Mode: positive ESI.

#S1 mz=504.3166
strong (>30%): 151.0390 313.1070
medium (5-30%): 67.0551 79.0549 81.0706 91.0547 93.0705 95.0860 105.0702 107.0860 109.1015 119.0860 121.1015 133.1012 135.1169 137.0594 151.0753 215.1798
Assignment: By mass alone: 135.1169 C10H15+, 133.1012 C10H13+, 121.1015 C9H13+, 119.0860 C9H11+, 109.1015 C8H13+, 107.0860 C8H11+, 105.0702 C8H9+, 95.0860 C7H11+, 93.0705 C7H9+, 91.0547 C7H7+, 81.0706 C6H9+, 79.0549 C6H7+. CE 27.5.

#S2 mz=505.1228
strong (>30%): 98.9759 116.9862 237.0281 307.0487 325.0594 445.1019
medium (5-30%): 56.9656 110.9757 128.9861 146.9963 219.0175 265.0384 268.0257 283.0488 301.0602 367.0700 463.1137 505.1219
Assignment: Likely calcium adduct ion: CaC16H32NO12Cl+. CE 27.5.

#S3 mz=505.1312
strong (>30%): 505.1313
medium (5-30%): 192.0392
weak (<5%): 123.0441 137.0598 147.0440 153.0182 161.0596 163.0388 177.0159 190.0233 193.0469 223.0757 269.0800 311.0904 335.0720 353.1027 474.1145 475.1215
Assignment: C22H26NaO12+; most likely C22H26O12 as [M+Na]+. No structure assigned. CE 27.5.
Annotated peaks: m/z 505.1313 C22H26NaO12+ (precursor); m/z 475.1215 C21H24NaO11+ (CH2O lost); m/z 474.1145 C21H23NaO11+•; m/z 353.1027 C20H17O6+ (C2H9NaO6 lost); m/z 311.0904 C16H16NaO5+ (C6H10O7 lost); m/z 223.0757 C15H11O2+; m/z 193.0469 C8H10NaO4+; m/z 192.0392 C8H9NaO4+•; m/z 177.0159 C7H6NaO4+; m/z 163.0388 C9H7O3+; m/z 161.0596 C10H9O2+; m/z 153.0182 C7H5O4+; m/z 147.0440 C9H7O2+; m/z 137.0598 C8H9O2+; m/z 123.0441 C7H7O2+

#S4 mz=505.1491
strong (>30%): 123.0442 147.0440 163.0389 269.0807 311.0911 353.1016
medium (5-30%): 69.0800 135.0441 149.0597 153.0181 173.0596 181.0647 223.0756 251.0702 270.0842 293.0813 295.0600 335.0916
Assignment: C28H25O9+; most likely C28H24O9 as [M+H]+. No structure assigned. CE 27.5.
Annotated peaks: m/z 353.1016 C20H17O6+ (C8H8O3 lost); m/z 335.0916 C20H15O5+ (C8H10O4 lost); m/z 311.0911 C18H15O5+ (C10H10O4 lost); m/z 295.0600 C17H11O5+; m/z 293.0813 C18H13O4+; m/z 269.0807 C16H13O4+; m/z 251.0702 C16H11O3+; m/z 223.0756 C15H11O2+; m/z 181.0647 C13H9O+; m/z 173.0596 C11H9O2+; m/z 163.0389 C9H7O3+; m/z 153.0181 C7H5O4+; m/z 149.0597 C9H9O2+; m/z 147.0440 C9H7O2+; m/z 135.0441 C8H7O2+; m/z 123.0442 C7H7O2+

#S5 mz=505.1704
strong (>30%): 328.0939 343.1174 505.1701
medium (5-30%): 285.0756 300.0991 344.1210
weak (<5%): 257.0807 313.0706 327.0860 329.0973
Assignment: C25H29O11+; most likely C25H28O11 as [M+H]+. No structure assigned. CE 27.5.
Annotated peaks: m/z 505.1701 C25H29O11+ (precursor); m/z 343.1174 C19H19O6+ (C6H10O5 lost); m/z 328.0939 C18H16O6+•; m/z 327.0860 C18H15O6+ (C7H14O5 lost); m/z 300.0991 C17H16O5+•; m/z 285.0756 C16H13O5+

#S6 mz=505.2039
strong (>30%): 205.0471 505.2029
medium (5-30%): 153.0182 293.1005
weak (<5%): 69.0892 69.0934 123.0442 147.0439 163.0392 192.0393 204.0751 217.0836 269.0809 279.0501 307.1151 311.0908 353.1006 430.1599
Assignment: Ion formula probably C24H34NaO10+. CE 27.5.
Annotated peaks: m/z 505.2029 C24H34NaO10+ (precursor); m/z 307.1151 C14H20NaO6+ (C10H14O4 lost); m/z 293.1005 C13H18NaO6+; m/z 269.0809 C16H13O4+; m/z 205.0471 C9H10NaO4+; m/z 163.0392 C9H7O3+; m/z 153.0182 C7H5O4+; m/z 147.0439 C9H7O2+; m/z 123.0442 C7H7O2+

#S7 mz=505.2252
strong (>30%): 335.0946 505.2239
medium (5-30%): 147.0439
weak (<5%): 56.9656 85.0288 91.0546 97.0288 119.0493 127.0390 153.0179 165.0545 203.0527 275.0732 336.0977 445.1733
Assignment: C21H38NaO12+; most likely C21H38O12 as [M+Na]+. No structure assigned. CE 27.5.
Annotated peaks: m/z 505.2239 C21H38NaO12+ (precursor); m/z 335.0946 C11H20NaO10+ (C10H18O2 lost); m/z 275.0732 C9H16NaO8+; m/z 203.0527 C6H12NaO6+; m/z 165.0545 C9H9O3+; m/z 153.0179 C7H5O4+; m/z 147.0439 C9H7O2+; m/z 85.0288 C4H5O2+

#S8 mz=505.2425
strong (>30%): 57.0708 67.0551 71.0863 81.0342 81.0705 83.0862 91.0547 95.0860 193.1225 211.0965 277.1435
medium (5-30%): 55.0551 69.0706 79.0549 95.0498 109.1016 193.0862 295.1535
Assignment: Ion formula probably C27H37O9+. CE 27.5.
Annotated peaks: m/z 295.1535 C16H23O5+; m/z 277.1435 C16H21O4+; m/z 211.0965 C11H15O4+; m/z 193.1225 C12H17O2+; m/z 193.0862 C11H13O3+; m/z 109.1016 C8H13+; m/z 95.0860 C7H11+; m/z 95.0498 C6H7O+; m/z 91.0547 C7H7+; m/z 83.0862 C6H11+; m/z 81.0705 C6H9+; m/z 81.0342 C5H5O+; m/z 79.0549 C6H7+; m/z 71.0863 C5H11+; m/z 69.0706 C5H9+; m/z 67.0551 C5H7+; m/z 57.0708 C4H9+; m/z 55.0551 C4H7+

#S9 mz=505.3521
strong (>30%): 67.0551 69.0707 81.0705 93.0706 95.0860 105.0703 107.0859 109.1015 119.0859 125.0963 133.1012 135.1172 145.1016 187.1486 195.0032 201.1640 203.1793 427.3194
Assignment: The ion is C30H49O6+. CE 27.5.
Annotated peaks: m/z 203.1793 C15H23+; m/z 201.1640 C15H21+; m/z 187.1486 C14H19+; m/z 145.1016 C11H13+; m/z 135.1172 C10H15+; m/z 133.1012 C10H13+; m/z 125.0963 C8H13O+; m/z 119.0859 C9H11+; m/z 109.1015 C8H13+; m/z 107.0859 C8H11+; m/z 105.0703 C8H9+; m/z 95.0860 C7H11+; m/z 93.0706 C7H9+; m/z 81.0705 C6H9+; m/z 69.0707 C5H9+; m/z 67.0551 C5H7+

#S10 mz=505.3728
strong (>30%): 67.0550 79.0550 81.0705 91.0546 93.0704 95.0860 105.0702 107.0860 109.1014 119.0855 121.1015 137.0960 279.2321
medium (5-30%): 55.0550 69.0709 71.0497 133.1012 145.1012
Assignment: By mass alone: 145.1012 C11H13+, 137.0960 C9H13O+, 133.1012 C10H13+, 121.1015 C9H13+, 119.0855 C9H11+, 109.1014 C8H13+, 107.0860 C8H11+, 105.0702 C8H9+, 95.0860 C7H11+, 93.0704 C7H9+, 91.0546 C7H7+, 81.0705 C6H9+, 71.0497 C4H7O+. CE 27.5.

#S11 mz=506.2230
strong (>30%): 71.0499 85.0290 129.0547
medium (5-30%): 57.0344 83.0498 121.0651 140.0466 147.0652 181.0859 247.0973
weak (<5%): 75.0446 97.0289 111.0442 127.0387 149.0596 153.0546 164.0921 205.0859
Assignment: Tentatively C=CCc1cc(OC)c(O)c(OC2OC(COC3OC(C)C(O)C(O)C3O)C(O)C(O)C2O)c1 or a related isomer (C22H32O12, [M+NH4]+). Class: Organooxygen compounds. CE 27.5.
Annotated peaks: m/z 247.0973 C14H15O4+; m/z 181.0859 C10H13O3+; m/z 147.0652 C6H11O4+; m/z 129.0547 C6H9O3+; m/z 121.0651 C8H9O+; m/z 85.0290 C4H5O2+; m/z 83.0498 C5H7O+; m/z 75.0446 C3H7O2+; m/z 71.0499 C4H7O+; m/z 57.0344 C3H5O+
Candidates for C22H32O12 [M+NH4]+, with the chance of each: C=CCc1cc(OC)c(O)c(OC2OC(COC3OC(C)C(O)C(O)C3O)C(O)C(O)C2O)c1 0.32; COc1cc(C=CCO)ccc1OC1OC(COC2OC(C)C(O)C(O)C2O)C(O)C(O)C1O 0.03; none of these 0.65

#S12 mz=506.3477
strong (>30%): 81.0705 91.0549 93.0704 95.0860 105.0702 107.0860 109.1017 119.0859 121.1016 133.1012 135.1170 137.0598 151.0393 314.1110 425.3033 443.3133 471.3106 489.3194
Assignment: C29H48NO6+; most likely C29H44O6 as [M+NH4]+. No structure assigned. CE 27.5.
Annotated peaks: m/z 471.3106 C29H43O5+ (H2O + NH3 lost); m/z 151.0393 C8H7O3+; m/z 137.0598 C8H9O2+; m/z 135.1170 C10H15+; m/z 133.1012 C10H13+; m/z 121.1016 C9H13+; m/z 119.0859 C9H11+; m/z 109.1017 C8H13+; m/z 107.0860 C8H11+; m/z 105.0702 C8H9+; m/z 95.0860 C7H11+; m/z 93.0704 C7H9+; m/z 91.0549 C7H7+; m/z 81.0705 C6H9+

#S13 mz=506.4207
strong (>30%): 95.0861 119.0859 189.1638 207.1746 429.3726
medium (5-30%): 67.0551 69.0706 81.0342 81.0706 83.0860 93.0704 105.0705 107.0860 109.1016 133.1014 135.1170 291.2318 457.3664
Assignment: Ion formula probably C31H56NO4+. CE 27.5.
Annotated peaks: m/z 429.3726 C29H49O2+ (C2H7NO2 lost); m/z 291.2318 C19H31O2+; m/z 207.1746 C14H23O+; m/z 189.1638 C14H21+; m/z 135.1170 C10H15+; m/z 133.1014 C10H13+; m/z 119.0859 C9H11+; m/z 109.1016 C8H13+; m/z 107.0860 C8H11+; m/z 105.0705 C8H9+; m/z 95.0861 C7H11+; m/z 93.0704 C7H9+; m/z 83.0860 C6H11+; m/z 81.0706 C6H9+; m/z 81.0342 C5H5O+; m/z 69.0706 C5H9+; m/z 67.0551 C5H7+

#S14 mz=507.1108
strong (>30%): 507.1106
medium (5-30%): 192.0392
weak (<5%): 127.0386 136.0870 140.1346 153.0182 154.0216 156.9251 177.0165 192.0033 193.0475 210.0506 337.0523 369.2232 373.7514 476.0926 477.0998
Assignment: Tentatively COc1cc(O)cc(OC)c1OC1OC(COC(=O)c2cc(O)c(O)c(O)c2)C(O)C(O)C1O or a related isomer (C21H24O13, [M+Na]+). Class: Organooxygen compounds. CE 27.5.
Annotated peaks: m/z 507.1106 C21H24NaO13+ (precursor); m/z 477.0998 C20H22NaO12+ (CH2O lost); m/z 476.0926 C20H21NaO12+•; m/z 337.0523 C13H14NaO9+ (C8H10O4 lost); m/z 193.0475 C8H10NaO4+; m/z 192.0392 C8H9NaO4+•; m/z 177.0165 C7H6NaO4+; m/z 153.0182 C7H5O4+

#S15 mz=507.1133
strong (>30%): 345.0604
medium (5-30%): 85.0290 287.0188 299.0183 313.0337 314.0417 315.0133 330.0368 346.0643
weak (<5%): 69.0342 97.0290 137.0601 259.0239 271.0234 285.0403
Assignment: Tentatively TMEG, COc1cc2c(=O)oc3c(OC)c(OC4OC(CO)C(O)C(O)C4O)cc4c(=O)oc(c1OC)c2c34 or a related isomer (C23H22O13, [M+H]+). CE 27.5.
Annotated peaks: m/z 345.0604 C17H13O8+ (C6H10O5 lost); m/z 330.0368 C16H10O8+•; m/z 314.0417 C16H10O7+•; m/z 313.0337 C16H9O7+ (C7H14O6 lost); m/z 285.0403 C15H9O6+; m/z 85.0290 C4H5O2+
Candidates for C23H22O13 [M+H]+, with the chance of each: TMEG, COc1cc2c(=O)oc3c(OC)c(OC4OC(CO)C(O)C(O)C4O)cc4c(=O)oc(c1OC)c2c34 0.63; COc1cc2oc(=O)c3c(OC4OC(CO)C(O)C(O)C4O)c(OC)cc4oc(=O)c(c1OC)c2c43 0.08; COc1cc2c(=O)oc3c(OC)c(OC4C(O)C(O)OC(CO)C4O)cc4c(=O)oc(c1OC)c2c34 0.06; COc1cc2c(=O)oc3c(OC)c(OC4OC(OC)C(O)C(O)C4O)cc4c(=O)oc(c1OC)c2c34 0.03; none of these 0.20

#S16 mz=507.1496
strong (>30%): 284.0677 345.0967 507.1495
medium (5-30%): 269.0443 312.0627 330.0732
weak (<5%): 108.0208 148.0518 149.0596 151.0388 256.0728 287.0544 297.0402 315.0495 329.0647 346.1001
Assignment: Tentatively COc1cc(OC)c2c(=O)c(OC)c(-c3ccc(O)c(OC4OC(CO)C(O)C(O)C4O)c3)oc2c1 or a related isomer (C24H26O12, [M+H]+). Class: Flavonoids. CE 27.5.
Annotated peaks: m/z 507.1495 C24H27O12+ (precursor); m/z 345.0967 C18H17O7+ (C6H10O5 lost); m/z 330.0732 C17H14O7+•; m/z 315.0495 C16H11O7+ (C8H16O5 lost); m/z 312.0627 C17H12O6+•; m/z 284.0677 C16H12O5+•; m/z 269.0443 C15H9O5+

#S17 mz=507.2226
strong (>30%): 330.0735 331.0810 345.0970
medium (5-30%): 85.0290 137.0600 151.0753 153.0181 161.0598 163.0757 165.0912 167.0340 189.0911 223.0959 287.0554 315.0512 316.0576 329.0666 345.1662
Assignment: Ion formula probably C26H35O10+. CE 27.5.
Annotated peaks: m/z 345.0970 C18H17O7+ (C8H18O3 lost); m/z 331.0810 C17H15O7+ (C9H20O3 lost); m/z 330.0735 C17H14O7+•; m/z 316.0576 C16H12O7+•; m/z 287.0554 C15H11O6+; m/z 223.0959 C12H15O4+; m/z 189.0911 C12H13O2+; m/z 167.0340 C8H7O4+; m/z 165.0912 C10H13O2+; m/z 163.0757 C10H11O2+; m/z 161.0598 C10H9O2+; m/z 153.0181 C7H5O4+; m/z 151.0753 C9H11O2+; m/z 137.0600 C8H9O2+; m/z 85.0290 C4H5O2+

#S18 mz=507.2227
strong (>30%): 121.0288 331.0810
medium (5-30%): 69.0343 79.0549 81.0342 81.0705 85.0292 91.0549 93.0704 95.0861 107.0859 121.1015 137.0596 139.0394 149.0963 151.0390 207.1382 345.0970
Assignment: Ion formula probably C26H35O10+. CE 27.5.
Annotated peaks: m/z 345.0970 C18H17O7+ (C8H18O3 lost); m/z 331.0810 C17H15O7+ (C9H20O3 lost); m/z 207.1382 C13H19O2+; m/z 151.0390 C8H7O3+; m/z 149.0963 C10H13O+; m/z 139.0394 C7H7O3+; m/z 137.0596 C8H9O2+; m/z 121.1015 C9H13+; m/z 121.0288 C7H5O2+; m/z 107.0859 C8H11+; m/z 95.0861 C7H11+; m/z 93.0704 C7H9+; m/z 91.0549 C7H7+; m/z 85.0292 C4H5O2+; m/z 81.0705 C6H9+; m/z 81.0342 C5H5O+; m/z 79.0549 C6H7+; m/z 69.0343 C4H5O+

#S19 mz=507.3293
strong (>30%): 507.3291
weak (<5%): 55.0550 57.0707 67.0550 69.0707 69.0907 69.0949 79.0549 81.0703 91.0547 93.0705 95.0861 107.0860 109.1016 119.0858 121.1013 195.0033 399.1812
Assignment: Ion formula probably C27H48NaO7+. This spectrum alone may not be enough to confirm it. CE 27.5.
Annotated peaks: m/z 507.3291 C27H48NaO7+ (precursor); m/z 121.1013 C9H13+; m/z 119.0858 C9H11+; m/z 109.1016 C8H13+; m/z 107.0860 C8H11+; m/z 95.0861 C7H11+; m/z 93.0705 C7H9+; m/z 91.0547 C7H7+; m/z 81.0703 C6H9+; m/z 79.0549 C6H7+; m/z 69.0707 C5H9+; m/z 67.0550 C5H7+; m/z 57.0707 C4H9+; m/z 55.0550 C4H7+
Candidates for C27H48O7 [M+Na]+, with the chance of each: CCCCCCC(C)(C)c1ccc(OCCOCCOCCOCCOCCOCCO)cc1 0.16; CCCCCCCCCc1ccc(OCCOCCOCCOCCOCCOCCO)cc1 0.03; none of these 0.81

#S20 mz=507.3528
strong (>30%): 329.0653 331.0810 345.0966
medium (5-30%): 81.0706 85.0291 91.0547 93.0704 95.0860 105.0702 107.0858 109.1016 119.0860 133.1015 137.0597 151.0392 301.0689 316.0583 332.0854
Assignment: By mass alone: 133.1015 C10H13+, 119.0860 C9H11+, 109.1016 C8H13+, 107.0858 C8H11+, 105.0702 C8H9+, 95.0860 C7H11+, 93.0704 C7H9+, 91.0547 C7H7+, 85.0291 C4H5O2+. CE 27.5.

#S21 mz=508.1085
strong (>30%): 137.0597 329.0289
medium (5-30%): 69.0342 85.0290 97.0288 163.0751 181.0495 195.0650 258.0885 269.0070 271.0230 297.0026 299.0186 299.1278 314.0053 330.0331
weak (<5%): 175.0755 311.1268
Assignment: Ion formula probably C22H22NO13+. CE 27.5.
Annotated peaks: m/z 329.0289 C16H9O8+ (C6H13NO5 lost); m/z 299.1278 C18H19O4+; m/z 195.0650 C10H11O4+; m/z 181.0495 C9H9O4+; m/z 175.0755 C11H11O2+; m/z 163.0751 C10H11O2+; m/z 137.0597 C8H9O2+; m/z 97.0288 C5H5O2+; m/z 85.0290 C4H5O2+; m/z 69.0342 C4H5O+

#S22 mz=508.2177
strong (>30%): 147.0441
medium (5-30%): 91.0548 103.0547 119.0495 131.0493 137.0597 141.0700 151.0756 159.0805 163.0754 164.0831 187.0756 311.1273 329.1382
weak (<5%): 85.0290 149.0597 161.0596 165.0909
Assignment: C25H34NO10+; most likely C25H30O10 as [M+NH4]+. No structure assigned. CE 27.5.
Annotated peaks: m/z 329.1382 C19H21O5+ (C6H13NO5 lost); m/z 311.1273 C19H19O4+ (C6H15NO6 lost); m/z 187.0756 C12H11O2+; m/z 165.0909 C10H13O2+; m/z 164.0831 C10H12O2+•; m/z 163.0754 C10H11O2+; m/z 161.0596 C10H9O2+; m/z 159.0805 C11H11O+; m/z 151.0756 C9H11O2+; m/z 149.0597 C9H9O2+; m/z 147.0441 C9H7O2+; m/z 141.0700 C11H9+; m/z 137.0597 C8H9O2+; m/z 131.0493 C9H7O+; m/z 119.0495 C8H7O+; m/z 103.0547 C8H7+; m/z 91.0548 C7H7+; m/z 85.0290 C4H5O2+
Candidates for C25H30O10 [M+NH4]+, with the chance of each: CC(C)=CC1CC(=CCOC2OC(COC(=O)C=Cc3ccc(O)cc3)C(O)C(O)C2O)C(=O)O1 0.20; none of these 0.80

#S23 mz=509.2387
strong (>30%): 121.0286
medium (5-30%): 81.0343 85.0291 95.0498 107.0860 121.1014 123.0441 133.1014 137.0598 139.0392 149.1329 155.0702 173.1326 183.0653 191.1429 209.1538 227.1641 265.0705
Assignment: Ion formula probably C26H37O10+. CE 27.5.
Annotated peaks: m/z 265.0705 C13H13O6+; m/z 227.1641 C13H23O3+; m/z 209.1538 C13H21O2+; m/z 191.1429 C13H19O+; m/z 183.0653 C9H11O4+; m/z 173.1326 C13H17+; m/z 155.0702 C8H11O3+; m/z 149.1329 C11H17+; m/z 139.0392 C7H7O3+; m/z 137.0598 C8H9O2+; m/z 133.1014 C10H13+; m/z 123.0441 C7H7O2+; m/z 121.1014 C9H13+; m/z 121.0286 C7H5O2+; m/z 107.0860 C8H11+; m/z 95.0498 C6H7O+; m/z 85.0291 C4H5O2+; m/z 81.0343 C5H5O+

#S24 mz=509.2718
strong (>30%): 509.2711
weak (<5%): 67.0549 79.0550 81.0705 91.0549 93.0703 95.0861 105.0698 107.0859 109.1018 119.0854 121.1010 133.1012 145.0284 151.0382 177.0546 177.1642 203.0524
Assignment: By mass alone: 133.1012 C10H13+, 121.1010 C9H13+, 119.0854 C9H11+, 109.1018 C8H13+, 107.0859 C8H11+, 105.0698 C8H9+, 95.0861 C7H11+, 93.0703 C7H9+, 91.0549 C7H7+, 81.0705 C6H9+, 67.0549 C5H7+. CE 27.5.

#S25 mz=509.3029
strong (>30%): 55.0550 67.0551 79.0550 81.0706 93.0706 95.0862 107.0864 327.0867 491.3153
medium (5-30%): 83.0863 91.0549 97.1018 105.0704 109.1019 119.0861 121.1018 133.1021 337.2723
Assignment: C30H46KO4+; most likely C30H46O4 as [M+K]+. No structure assigned. CE 27.5.
Annotated peaks: m/z 133.1021 C10H13+; m/z 121.1018 C9H13+; m/z 119.0861 C9H11+; m/z 109.1019 C8H13+; m/z 107.0864 C8H11+; m/z 105.0704 C8H9+; m/z 97.1018 C7H13+; m/z 95.0862 C7H11+; m/z 93.0706 C7H9+; m/z 91.0549 C7H7+; m/z 83.0863 C6H11+; m/z 81.0706 C6H9+; m/z 79.0550 C6H7+; m/z 67.0551 C5H7+; m/z 55.0550 C4H7+

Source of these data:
Source given for the study: Callistemon rigidus
MS platform: Q Exactive
Title: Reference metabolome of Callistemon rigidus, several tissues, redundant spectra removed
